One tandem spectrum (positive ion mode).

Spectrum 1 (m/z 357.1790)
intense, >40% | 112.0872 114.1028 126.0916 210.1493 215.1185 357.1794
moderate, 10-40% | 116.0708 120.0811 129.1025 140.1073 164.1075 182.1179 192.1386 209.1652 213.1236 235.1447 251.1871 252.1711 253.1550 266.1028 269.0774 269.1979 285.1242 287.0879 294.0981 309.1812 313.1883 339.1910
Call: Losses from the precursor: CO2 to 313.1883. Fragments with one fitting formula: 164.1075 C10H14NO+, 140.1073 C8H14NO+, 129.1025 C6H13N2O+, 126.0916 C7H12NO+, 116.0708 C5H10NO2+, 114.1028 C5H12N3+, 112.0872 C5H10N3+. No formula scored well. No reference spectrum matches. Eluted at 2.5 min.

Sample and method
Organism or sample type: Bacillus sp. YR335
MS platform: Q Exactive
Preparation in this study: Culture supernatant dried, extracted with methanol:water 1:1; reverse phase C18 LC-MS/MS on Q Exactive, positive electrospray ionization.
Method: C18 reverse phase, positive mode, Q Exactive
Material: culture supernatant
Medium: R2A
Extract: methanol-water (1:1)
Strain: Bacillus sp. YR335
Dataset: Populus trees 153 microbial isolates
